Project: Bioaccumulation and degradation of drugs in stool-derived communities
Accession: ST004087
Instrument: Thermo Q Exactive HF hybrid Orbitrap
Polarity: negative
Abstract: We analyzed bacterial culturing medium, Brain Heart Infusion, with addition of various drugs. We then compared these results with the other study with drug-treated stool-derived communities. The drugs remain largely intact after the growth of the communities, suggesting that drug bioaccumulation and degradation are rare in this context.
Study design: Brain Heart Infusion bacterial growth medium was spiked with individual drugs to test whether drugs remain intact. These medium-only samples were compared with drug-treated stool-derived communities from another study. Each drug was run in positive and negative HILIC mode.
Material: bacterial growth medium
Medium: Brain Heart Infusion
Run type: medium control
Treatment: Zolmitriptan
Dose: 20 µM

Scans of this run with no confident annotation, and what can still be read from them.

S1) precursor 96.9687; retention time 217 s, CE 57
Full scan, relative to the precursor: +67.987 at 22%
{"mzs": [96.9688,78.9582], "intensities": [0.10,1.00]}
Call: Tentative composition CH2ClO3-. A better scan would help confirm this. Estimated probability 0.79.
Fragment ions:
  96.9688 CH2ClO3- precursor
  78.9582 CClO2- (loss of H2O)

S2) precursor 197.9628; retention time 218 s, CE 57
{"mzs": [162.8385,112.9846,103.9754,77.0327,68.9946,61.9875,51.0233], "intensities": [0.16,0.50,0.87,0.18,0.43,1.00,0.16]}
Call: Probably not a sample metabolite as such: salt cluster ion, C2NO5F3Na-. Estimated probability 0.97.

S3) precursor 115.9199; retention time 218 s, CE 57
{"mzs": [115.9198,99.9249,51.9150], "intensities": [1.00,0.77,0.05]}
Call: Likely inorganic or metal-containing ion. A better scan would help confirm this. Estimated probability 0.78. The spectrum may be mixed.

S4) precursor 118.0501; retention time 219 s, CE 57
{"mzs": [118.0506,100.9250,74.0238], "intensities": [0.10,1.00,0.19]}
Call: Composition C4H8NO3-; not identified further. A better scan would help confirm this. The spectrum may be mixed.

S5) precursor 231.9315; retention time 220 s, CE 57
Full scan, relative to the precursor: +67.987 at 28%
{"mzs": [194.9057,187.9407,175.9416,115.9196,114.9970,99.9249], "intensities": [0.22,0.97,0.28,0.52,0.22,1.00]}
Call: Likely inorganic or metal-containing ion. Estimated probability 0.80.

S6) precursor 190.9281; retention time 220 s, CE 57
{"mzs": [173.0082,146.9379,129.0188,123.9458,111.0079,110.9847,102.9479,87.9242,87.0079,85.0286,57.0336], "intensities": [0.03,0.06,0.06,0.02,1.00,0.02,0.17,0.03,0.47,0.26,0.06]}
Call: Likely inorganic or metal-containing ion. A better scan would help confirm this. Estimated probability 0.78. The spectrum may be mixed.

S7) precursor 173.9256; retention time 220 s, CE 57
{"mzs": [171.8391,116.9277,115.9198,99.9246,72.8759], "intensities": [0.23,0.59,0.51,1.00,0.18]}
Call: Likely metal adduct ion. Estimated probability 0.86.

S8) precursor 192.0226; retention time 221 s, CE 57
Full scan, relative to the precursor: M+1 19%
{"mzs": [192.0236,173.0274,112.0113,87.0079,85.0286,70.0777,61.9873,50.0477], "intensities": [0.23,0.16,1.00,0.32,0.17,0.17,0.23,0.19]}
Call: Tentative composition C6H7O7-. What was isolated is the M+1 isotope of that ion.

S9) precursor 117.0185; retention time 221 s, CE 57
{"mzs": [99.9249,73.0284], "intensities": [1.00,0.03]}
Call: Composition C4H5O4-; not identified further. The spectrum may be mixed.

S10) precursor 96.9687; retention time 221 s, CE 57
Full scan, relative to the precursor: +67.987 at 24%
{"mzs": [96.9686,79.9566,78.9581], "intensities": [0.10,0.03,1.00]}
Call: Tentative composition CH2ClO3-. A better scan would help confirm this. Estimated probability 0.79.
Fragment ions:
  96.9686 CH2ClO3- precursor
  78.9581 CClO2- (loss of H2O)

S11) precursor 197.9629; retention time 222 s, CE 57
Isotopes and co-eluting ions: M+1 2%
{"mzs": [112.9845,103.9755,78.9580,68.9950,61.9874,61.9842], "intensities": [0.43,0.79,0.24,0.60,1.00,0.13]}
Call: Probably not a sample metabolite as such: salt cluster ion, C2NO5F3Na-. Estimated probability 0.97.

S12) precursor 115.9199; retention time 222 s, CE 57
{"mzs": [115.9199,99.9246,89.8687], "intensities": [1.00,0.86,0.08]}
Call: Likely inorganic or metal-containing ion. A better scan would help confirm this. Estimated probability 0.78. The spectrum may be mixed.

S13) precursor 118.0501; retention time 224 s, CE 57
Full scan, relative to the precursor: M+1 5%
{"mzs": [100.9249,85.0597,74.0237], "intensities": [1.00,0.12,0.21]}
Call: Tentative composition C4H8NO3-.

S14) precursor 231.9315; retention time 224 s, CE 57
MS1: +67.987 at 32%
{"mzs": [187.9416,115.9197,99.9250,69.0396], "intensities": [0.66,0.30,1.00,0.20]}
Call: Likely inorganic or metal-containing ion. Estimated probability 0.65.

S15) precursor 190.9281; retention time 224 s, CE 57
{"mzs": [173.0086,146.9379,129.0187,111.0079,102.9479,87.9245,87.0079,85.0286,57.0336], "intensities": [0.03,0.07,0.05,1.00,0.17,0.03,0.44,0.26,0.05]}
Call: Likely inorganic or metal-containing ion. A better scan would help confirm this. Estimated probability 0.78. The spectrum may be mixed.
